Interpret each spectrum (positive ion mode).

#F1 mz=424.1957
227.1071:37[C15H15O2+] 241.1226:40[C16H17O2+] 255.1381:30[C17H19O2+] 269.1183:48 269.1496:29 283.1332:50[C18H19O3+] 287.1279:43[C17H19O4+] 297.1125:38[C18H17O4+] 301.1437:49[C18H21O4+] 311.1280:50[C19H19O4+] 311.1646:37[C20H23O3+] 315.1228:43[C18H19O5+] 315.1592:43[C19H23O4+] 329.1384:85[C19H21O5+] 329.1755:35[C20H25O4+] 333.1334:28[C18H21O6+] 343.1544:39[C20H23O5+] 343.1905:41 347.1493:67[C19H23O6+] 357.1334:74[C20H21O6+] 361.1645:75[C20H25O6+] 371.1874:43 375.1438:97[C20H23O7+] 389.1586:100 389.1977:75 392.1735:29 407.1656:83 407.2103:32
ID: Ion C21H30NO8+, likely [M+NH4]+ of C21H26O8; structure open. Retention time: 443 s.

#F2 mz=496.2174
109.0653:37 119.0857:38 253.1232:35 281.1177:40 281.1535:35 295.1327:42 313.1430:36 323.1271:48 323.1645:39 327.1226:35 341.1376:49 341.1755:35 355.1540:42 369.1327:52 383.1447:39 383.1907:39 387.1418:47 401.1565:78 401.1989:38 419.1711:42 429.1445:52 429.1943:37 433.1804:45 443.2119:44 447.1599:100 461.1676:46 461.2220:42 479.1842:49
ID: The ion is C24H34NO10+. A better scan would help confirm this. Retention time: 452 s.

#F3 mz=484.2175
215.1074:35[C14H15O2+] 255.1014:37[C16H15O3+] 269.1179:54 283.1333:42 297.1129:49 311.1281:55 311.1651:41[C20H23O3+] 315.1230:53 325.1078:39 329.1395:59 339.1230:46[C20H19O5+] 343.1177:37 343.1550:53[C20H23O5+] 347.1501:36[C19H23O6+] 357.1335:67[C20H21O6+] 357.1711:38[C21H25O5+] 371.1489:50[C21H23O6+] 375.1422:52 385.1283:37[C21H21O7+] 389.1600:85[C21H25O7+] 389.1989:34[C22H29O6+] 403.1302:40 403.1810:39 407.1707:48[C21H27O8+] 417.1487:68 435.1644:100 449.1741:64 467.1864:35
ID: Ion C23H34NO10+, likely [M+NH4]+ of C23H30O10; structure open. Retention time: 456 s.

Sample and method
Source given for the study: environmental samples
Acquired on: Q Exactive
Preparation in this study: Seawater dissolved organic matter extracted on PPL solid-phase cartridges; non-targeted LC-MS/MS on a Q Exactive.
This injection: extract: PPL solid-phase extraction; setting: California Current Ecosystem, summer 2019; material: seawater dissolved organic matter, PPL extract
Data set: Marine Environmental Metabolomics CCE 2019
